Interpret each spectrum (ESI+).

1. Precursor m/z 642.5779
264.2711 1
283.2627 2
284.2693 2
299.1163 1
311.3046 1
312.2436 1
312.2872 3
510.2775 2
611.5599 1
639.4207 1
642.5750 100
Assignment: A weak lead: Cer 42:5;O2, C42H75NO3, [M+H]+. A better scan would help confirm this. tR 10.6 min.
Peaks: m/z 312.2872 C19H38NO2+; m/z 283.2627 C18H35O2+; m/z 264.2711 C18H34N+

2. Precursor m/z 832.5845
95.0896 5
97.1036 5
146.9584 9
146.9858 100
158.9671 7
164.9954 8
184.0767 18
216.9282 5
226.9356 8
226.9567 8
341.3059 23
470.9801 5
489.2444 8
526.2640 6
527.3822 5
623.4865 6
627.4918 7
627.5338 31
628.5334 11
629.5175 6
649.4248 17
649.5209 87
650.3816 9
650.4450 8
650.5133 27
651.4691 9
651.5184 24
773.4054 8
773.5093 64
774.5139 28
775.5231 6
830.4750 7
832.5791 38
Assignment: Tentative composition C46H84NNaO8P+. Class: Glycerophospholipids. tR 10.7 min.
Peaks: m/z 832.5791 precursor; m/z 775.5231 C43H77NaO8P+ loss of C3H7N; m/z 773.5093 C43H75NaO8P+ loss of C3H9N; m/z 650.3816 C33H58NNaO8P+; m/z 341.3059 C21H41O3+; m/z 184.0767 C12H10NO+; m/z 146.9858 C4H4O4P+

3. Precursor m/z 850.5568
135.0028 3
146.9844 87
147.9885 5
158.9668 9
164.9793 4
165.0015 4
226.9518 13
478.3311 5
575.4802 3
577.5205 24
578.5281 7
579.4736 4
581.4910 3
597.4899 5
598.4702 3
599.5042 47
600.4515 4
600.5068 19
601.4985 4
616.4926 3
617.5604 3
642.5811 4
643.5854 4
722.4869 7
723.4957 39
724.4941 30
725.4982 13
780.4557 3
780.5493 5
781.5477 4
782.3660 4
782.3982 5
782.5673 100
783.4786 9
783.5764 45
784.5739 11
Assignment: Tentative composition C45H82NNaO10P+. This ion alone may not settle the call. tR 10.7 min.
Peaks: m/z 146.9844 C4H4O4P+

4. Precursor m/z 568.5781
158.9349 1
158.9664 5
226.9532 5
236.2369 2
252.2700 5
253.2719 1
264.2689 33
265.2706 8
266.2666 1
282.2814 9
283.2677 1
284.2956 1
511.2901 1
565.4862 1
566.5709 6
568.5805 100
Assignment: Likely inorganic or metal-containing ion. A better scan would help confirm this. tR 10.1 min.

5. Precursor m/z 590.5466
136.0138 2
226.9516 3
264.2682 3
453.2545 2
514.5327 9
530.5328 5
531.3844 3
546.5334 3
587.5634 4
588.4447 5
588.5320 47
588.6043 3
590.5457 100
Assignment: Likely inorganic or metal-containing ion. tR 10.2 min.

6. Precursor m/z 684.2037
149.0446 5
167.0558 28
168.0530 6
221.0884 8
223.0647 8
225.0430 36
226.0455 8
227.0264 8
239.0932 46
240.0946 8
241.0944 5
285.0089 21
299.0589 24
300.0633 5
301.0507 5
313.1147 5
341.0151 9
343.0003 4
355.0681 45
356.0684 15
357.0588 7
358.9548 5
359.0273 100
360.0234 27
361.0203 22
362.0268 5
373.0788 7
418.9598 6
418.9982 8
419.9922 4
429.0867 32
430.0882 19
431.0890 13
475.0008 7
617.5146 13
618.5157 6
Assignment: Likely siloxane background ion. tR 10.4 min.

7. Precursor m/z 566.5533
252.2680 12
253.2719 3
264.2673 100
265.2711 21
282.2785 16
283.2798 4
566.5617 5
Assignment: A weak lead: Cer 36:1;O2, C36H71NO3, [M+H]+. tR 9.9 min.
Peaks: m/z 282.2785 C18H36NO+; m/z 264.2673 C18H34N+; m/z 252.2680 C17H34N+

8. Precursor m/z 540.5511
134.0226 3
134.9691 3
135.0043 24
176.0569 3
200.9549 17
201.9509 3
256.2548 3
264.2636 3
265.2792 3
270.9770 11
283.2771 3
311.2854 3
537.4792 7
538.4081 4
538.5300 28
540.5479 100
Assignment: Likely inorganic or metal-containing ion. A better scan would help confirm this. tR 10.3 min.

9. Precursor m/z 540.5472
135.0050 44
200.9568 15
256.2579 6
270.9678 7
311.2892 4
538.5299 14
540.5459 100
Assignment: Likely inorganic or metal-containing ion. A better scan would help confirm this. tR 10.8 min.

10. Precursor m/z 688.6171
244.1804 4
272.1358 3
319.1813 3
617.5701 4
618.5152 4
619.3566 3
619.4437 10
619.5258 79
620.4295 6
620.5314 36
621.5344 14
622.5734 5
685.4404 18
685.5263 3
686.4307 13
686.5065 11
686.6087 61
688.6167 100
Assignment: Likely inorganic or metal-containing ion. tR 10.9 min.

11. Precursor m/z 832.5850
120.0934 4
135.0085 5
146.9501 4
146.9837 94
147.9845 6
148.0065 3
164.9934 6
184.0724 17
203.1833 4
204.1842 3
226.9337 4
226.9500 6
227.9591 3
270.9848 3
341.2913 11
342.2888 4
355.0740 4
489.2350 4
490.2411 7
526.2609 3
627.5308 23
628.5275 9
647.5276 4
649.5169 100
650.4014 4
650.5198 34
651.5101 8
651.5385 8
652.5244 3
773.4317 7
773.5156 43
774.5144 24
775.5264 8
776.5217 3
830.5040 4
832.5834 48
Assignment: Tentative composition C46H84NNaO8P+. Class: Glycerophospholipids. tR 10.1 min.
Peaks: m/z 832.5834 precursor; m/z 775.5264 C43H77NaO8P+ loss of C3H7N; m/z 773.5156 C43H75NaO8P+ loss of C3H9N; m/z 489.2350 C25H39NaO6P+

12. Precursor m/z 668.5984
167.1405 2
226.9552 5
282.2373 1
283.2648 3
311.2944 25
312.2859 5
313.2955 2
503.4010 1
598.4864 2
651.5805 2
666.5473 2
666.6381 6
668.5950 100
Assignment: Tentative composition C44H78NO3+. A better scan would help confirm this. tR 10.7 min.
Peaks: m/z 668.5950 precursor; m/z 311.2944 C20H39O2+; m/z 283.2648 C18H35O2+

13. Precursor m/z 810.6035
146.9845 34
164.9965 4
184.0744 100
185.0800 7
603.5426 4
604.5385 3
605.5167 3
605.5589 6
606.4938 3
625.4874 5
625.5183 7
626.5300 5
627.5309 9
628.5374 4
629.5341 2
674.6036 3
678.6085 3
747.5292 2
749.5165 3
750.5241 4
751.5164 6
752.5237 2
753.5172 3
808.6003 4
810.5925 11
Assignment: Likely the lipid PC 38:4 (C46H84NO8P, [M+H]+). A better scan would help confirm this. tR 10.6 min.
Peaks: m/z 810.5925 precursor; m/z 625.4874 C33H70O8P+; m/z 605.5589 C36H78O4P+; m/z 164.9965 C4H6O5P+; m/z 146.9845 C4H4O4P+

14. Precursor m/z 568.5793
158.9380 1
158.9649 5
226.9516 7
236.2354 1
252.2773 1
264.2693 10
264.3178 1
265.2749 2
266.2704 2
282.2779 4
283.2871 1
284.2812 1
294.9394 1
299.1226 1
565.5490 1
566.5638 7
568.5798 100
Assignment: Likely inorganic or metal-containing ion. A better scan would help confirm this. tR 10.1 min.

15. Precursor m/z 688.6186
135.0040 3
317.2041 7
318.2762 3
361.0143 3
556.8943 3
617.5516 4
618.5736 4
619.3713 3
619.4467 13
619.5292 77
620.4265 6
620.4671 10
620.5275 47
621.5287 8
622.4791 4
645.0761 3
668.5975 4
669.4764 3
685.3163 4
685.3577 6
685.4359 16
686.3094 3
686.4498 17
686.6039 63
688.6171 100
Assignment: Likely inorganic or metal-containing ion. A better scan would help confirm this. tR 10.9 min.

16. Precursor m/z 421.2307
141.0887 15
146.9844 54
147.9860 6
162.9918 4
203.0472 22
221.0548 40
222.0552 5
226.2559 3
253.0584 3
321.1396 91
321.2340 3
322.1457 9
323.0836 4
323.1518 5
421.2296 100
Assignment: Ion C18H39NaO7P+, likely [M+Na]+ of C18H39O7P; structure open. Class: Organic phosphoric acids and derivatives. tR 9.9 min.
Structure candidates for C18H39O7P [M+Na]+, most likely first: Tri(butoxyethyl)phosphate, CCCCOCCOP(=O)(OCCOCCCC)OCCOCCCC, p=0.17; none of these, p=0.83
Peaks: m/z 421.2296 precursor; m/z 221.0548 C6H15NaO5P+; m/z 146.9844 C4H4O4P+; m/z 141.0887 C6H14NaO2+

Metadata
Source given for the study: animalia
Mass spectrometer: maXis
Preparation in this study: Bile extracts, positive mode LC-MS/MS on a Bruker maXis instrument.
Material: bile
Method: positive mode LC-MS/MS, maXis
Title: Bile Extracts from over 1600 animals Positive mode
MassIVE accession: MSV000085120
